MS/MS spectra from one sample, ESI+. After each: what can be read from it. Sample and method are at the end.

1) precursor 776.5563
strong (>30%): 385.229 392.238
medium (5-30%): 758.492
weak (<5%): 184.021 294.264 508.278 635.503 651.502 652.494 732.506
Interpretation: Composition C45H79NO7P+; not identified further. This scan alone may not settle the call. RT 1290 s.

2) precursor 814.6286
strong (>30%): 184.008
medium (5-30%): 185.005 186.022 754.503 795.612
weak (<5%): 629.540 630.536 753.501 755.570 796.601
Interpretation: Ion formula probably C46H89NO8P+. This scan alone may not settle the call. RT 1325 s.

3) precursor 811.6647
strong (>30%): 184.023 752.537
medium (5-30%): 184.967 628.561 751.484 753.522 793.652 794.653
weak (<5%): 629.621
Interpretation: Ion formula probably C47H92N2O6P+. This scan alone may not settle the call. RT 1327 s.

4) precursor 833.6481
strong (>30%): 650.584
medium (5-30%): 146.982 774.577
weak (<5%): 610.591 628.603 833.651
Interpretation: Probably SM 42:3;O2, C47H91N2O6P, as [M+Na]+. Confidence 0.83. RT 1338 s.
Assigned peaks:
833.651: precursor
774.577: C44H82NNaO6P+
146.982: C2H5NaO4P+

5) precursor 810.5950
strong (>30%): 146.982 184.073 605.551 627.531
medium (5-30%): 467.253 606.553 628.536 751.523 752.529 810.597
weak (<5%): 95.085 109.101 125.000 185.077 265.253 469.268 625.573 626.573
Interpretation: Composition C44H86NNaO8P+; not identified further. This scan alone may not settle the call. Confidence 0.93. RT 1317 s.
Assigned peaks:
810.597: precursor
751.523: C41H77NaO8P+
627.531: C39H72NaO4+
605.551: C39H73O4+
467.253: C23H41NaO6P+
146.982: C2H5NaO4P+

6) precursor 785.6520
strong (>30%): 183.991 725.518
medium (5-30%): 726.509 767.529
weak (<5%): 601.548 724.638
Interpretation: Probably SM 40:2;O2, C45H89N2O6P, as [M+H]+. This scan alone may not settle the call. Confidence 0.79. RT 1353 s.
Assigned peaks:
183.991: C7H5O4P+•

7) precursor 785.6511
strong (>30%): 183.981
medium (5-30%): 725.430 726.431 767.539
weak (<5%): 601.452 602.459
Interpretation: Ion formula probably C45H90N2O6P+. RT 1316 s.

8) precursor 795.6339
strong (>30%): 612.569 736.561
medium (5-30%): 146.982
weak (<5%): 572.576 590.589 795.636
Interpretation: Likely formula C44H89N2O6P ([M+Na]+, ion C44H89N2NaO6P+). Likely class: Sphingolipids. Confidence 0.76. RT 1361 s.
Assigned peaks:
795.636: precursor
736.561: C41H80NNaO6P+
146.982: C2H5NaO4P+

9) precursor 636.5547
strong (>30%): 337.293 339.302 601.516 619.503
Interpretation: Ion formula probably C39H74NO5+. RT 1343 s.

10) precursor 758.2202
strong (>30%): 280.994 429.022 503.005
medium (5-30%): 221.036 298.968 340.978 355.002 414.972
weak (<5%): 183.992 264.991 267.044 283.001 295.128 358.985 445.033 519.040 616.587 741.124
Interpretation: Likely siloxane background ion. This scan alone may not settle the call. Confidence 0.93. RT 1357 s.

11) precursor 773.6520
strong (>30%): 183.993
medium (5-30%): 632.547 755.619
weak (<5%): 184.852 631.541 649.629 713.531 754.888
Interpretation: Ion formula probably C44H90N2O6P+. This scan alone may not settle the call. RT 1347 s.

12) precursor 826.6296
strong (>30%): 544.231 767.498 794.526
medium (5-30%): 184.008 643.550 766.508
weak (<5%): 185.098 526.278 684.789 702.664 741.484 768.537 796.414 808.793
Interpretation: Composition C47H89NO8P+; not identified further. This scan alone may not settle the call. Some main peaks are unassigned, so the spectrum may be mixed. RT 1274 s.

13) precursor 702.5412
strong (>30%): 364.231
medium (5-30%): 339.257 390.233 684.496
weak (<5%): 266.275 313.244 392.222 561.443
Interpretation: Ion formula probably C39H77NO7P+. Likely class: Glycerophospholipids. This scan alone may not settle the call. Confidence 0.69. RT 1302 s.

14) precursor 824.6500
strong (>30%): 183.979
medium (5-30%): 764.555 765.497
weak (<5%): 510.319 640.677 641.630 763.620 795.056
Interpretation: Ion formula probably C48H91NO7P+. This scan alone may not settle the call. Confidence 0.73. RT 1355 s.

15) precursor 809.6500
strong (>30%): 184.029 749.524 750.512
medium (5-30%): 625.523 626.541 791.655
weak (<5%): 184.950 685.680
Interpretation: Ion formula probably C47H90N2O6P+. This scan alone may not settle the call. Some main peaks are unassigned, so the spectrum may be mixed. RT 1273 s.

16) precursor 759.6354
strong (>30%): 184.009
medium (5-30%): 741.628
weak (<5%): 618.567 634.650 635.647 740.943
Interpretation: Ion formula probably C43H88N2O6P+. This scan alone may not settle the call. Some main peaks are unassigned, so the spectrum may be mixed. RT 1339 s.

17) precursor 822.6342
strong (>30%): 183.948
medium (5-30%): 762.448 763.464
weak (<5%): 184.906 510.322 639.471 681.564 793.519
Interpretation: Ion formula probably C48H89NO7P+. Some main peaks are unassigned, so the spectrum may be mixed. RT 1336 s.

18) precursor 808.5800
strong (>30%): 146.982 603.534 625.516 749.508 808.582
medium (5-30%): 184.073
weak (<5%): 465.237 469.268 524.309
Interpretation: Ion formula probably C44H84NNaO8P+. Likely class: Glycerophospholipids. Confidence 0.64. RT 1264 s.
Assigned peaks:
808.582: precursor
749.508: C41H75NaO8P+
603.534: C39H71O4+
146.982: C2H5NaO4P+

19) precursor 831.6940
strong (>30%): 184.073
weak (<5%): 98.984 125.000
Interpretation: Likely formula C47H95N2O7P ([M+H]+, ion C47H96N2O7P+). Confidence 0.78. RT 1352 s.
Assigned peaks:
184.073: C5H15NO4P+
125.000: C2H6O4P+

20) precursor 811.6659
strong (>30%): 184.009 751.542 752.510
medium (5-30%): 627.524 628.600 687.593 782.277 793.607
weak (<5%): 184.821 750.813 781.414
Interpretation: Ion formula probably C47H92N2O6P+. This scan alone may not settle the call. Some main peaks are unassigned, so the spectrum may be mixed. RT 1367 s.

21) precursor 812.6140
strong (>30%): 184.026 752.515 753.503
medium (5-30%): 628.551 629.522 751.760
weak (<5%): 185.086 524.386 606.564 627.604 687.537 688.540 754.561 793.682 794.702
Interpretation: Ion formula probably C46H87NO8P+. Some main peaks are unassigned, so the spectrum may be mixed. RT 1314 s.

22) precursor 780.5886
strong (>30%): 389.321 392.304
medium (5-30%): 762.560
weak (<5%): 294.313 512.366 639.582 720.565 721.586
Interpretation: Composition C45H83NO7P+; not identified further. This scan alone may not settle the call. Confidence 0.93. RT 1361 s.
Assigned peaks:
389.321: C29H41+

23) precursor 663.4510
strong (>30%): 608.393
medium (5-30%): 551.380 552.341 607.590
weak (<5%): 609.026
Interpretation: Composition C42H64O4P+; not identified further. This scan alone may not settle the call. RT 1262 s.

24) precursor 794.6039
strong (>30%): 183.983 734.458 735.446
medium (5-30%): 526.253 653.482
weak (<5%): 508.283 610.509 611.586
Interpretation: Ion formula probably C46H85NO7P+. This scan alone may not settle the call. Some main peaks are unassigned, so the spectrum may be mixed. RT 1292 s.

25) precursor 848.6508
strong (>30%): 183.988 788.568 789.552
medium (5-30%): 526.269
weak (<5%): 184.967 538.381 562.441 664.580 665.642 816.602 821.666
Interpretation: Ion formula probably C50H91NO7P+. This scan alone may not settle the call. RT 1362 s.

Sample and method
Organism: Homo sapiens
Acquired on: LTQ Velos ETD
Sample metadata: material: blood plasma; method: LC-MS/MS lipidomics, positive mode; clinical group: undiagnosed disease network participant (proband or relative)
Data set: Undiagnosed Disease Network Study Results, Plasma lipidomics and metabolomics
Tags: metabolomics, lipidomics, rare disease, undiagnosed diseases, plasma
